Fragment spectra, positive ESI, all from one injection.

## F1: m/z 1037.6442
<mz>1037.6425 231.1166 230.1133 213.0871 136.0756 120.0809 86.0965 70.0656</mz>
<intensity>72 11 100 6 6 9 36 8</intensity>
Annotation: Low-mass fragments fit 136.0756 C8H10NO+, 120.0809 C8H10N+, 86.0965 C5H12N+, 70.0656 C4H8N+. Often a marker: 86.0965 (leucine or isoleucine immonium); isomers are possible. Elutes at 473 s.

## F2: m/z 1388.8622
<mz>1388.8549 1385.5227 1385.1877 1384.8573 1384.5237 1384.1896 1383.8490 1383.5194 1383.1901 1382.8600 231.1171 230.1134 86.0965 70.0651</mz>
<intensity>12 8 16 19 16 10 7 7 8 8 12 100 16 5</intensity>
<assignment>"C73H118N11O13S+ (precursor)" "" "" "" "" "" "" "" "" "" "" "" "C5H12N+" "C4H8N+"</assignment>
Annotation: Tentative composition C73H118N11O13S+. Elutes at 477 s.

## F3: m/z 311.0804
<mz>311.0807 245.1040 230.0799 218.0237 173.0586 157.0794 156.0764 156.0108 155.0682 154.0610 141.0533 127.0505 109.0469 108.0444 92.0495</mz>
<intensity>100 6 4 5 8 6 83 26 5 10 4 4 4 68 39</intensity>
<assignment>"C12H15N4O4S+ (precursor)" "C12H13N4O2+ (loss of H2O2S)" "" "C6H8N3O4S+ from *S(=O)(=O)Nc1cc(OC)nc(OC)n1" "" "" "C6H10N3O2+ from *Nc1cc(OC)nc(OC)n1" "C6H6NO2S+ from *S(=O)(=O)c1ccc(N)cc1" "" "C6H8N3O2+ from *Nc1cc(OC)nc(OC)n1" "" "C5H7N2O2+" "" "C6H6NO+" "C6H6N+ from *c1ccc(N)cc1"</assignment>
Annotation: Likely Sulfadimethoxine, COc1cc(NS(=O)(=O)c2ccc(N)cc2)nc(OC)n1 (C12H14N4O4S, [M+H]+). Likely class: Benzene and substituted derivatives. Elutes at 418 s.
Ranked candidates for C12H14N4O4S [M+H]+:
Sulfadimethoxine, COc1cc(NS(=O)(=O)c2ccc(N)cc2)nc(OC)n1 0.78
sulphamoprine, COc1cc(OC)nc(NS(=O)(=O)c2ccc(N)cc2)n1 0.09
Sulfadoxine, COc1ncnc(NS(=O)(=O)c2ccc(N)cc2)c1OC 0.05
something else 0.08

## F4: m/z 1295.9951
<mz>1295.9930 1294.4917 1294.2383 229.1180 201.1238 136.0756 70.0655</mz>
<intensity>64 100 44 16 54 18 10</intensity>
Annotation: Low-mass fragments fit 136.0756 C8H10NO+, 70.0655 C4H8N+. Often a marker: 136.0756 (tyrosine immonium); isomers are possible. Elutes at 416 s.

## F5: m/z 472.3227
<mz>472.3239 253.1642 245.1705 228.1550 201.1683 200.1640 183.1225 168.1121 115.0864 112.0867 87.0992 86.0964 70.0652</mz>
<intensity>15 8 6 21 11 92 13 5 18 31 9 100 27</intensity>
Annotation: Low-mass fragments fit 115.0864 C5H11N2O+, 112.0867 C5H10N3+, 86.0964 C5H12N+, 70.0652 C4H8N+. Often a marker: 86.0964 (leucine or isoleucine immonium), 70.0652 (proline immonium); isomers are possible. Elutes at 393 s.

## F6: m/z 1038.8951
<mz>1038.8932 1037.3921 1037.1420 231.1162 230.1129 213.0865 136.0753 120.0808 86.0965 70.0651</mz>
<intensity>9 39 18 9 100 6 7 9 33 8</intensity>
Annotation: Low-mass fragments fit 120.0808 C8H10N+, 86.0965 C5H12N+, 70.0651 C4H8N+. Often a marker: 86.0965 (leucine or isoleucine immonium); isomers are possible. Elutes at 474 s.

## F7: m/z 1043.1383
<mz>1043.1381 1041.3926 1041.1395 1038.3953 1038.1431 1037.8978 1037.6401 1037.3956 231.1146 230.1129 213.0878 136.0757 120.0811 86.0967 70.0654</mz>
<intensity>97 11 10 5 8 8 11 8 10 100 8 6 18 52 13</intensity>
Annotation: Low-mass fragments fit 136.0757 C8H10NO+, 120.0811 C8H10N+, 86.0967 C5H12N+, 70.0654 C4H8N+. Often a marker: 120.0811 (phenylalanine immonium), 86.0967 (leucine or isoleucine immonium); isomers are possible. Elutes at 472 s.

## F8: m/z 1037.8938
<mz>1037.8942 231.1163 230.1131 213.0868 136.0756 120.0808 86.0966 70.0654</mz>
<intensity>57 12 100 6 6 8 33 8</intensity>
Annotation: Low-mass fragments fit 136.0756 C8H10NO+, 120.0808 C8H10N+, 86.0966 C5H12N+, 70.0654 C4H8N+. Often a marker: 86.0966 (leucine or isoleucine immonium); isomers are possible. Elutes at 472 s.

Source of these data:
Species: Orbicella faveolata
MS platform: impact II
Preparation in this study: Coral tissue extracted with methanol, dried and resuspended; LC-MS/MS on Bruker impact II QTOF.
Treatment: amoxicillin and epoxy
Health: healthy (SCTLD absent)
Setting: ECA
Material: coral tissue extract
Time: Winter
Data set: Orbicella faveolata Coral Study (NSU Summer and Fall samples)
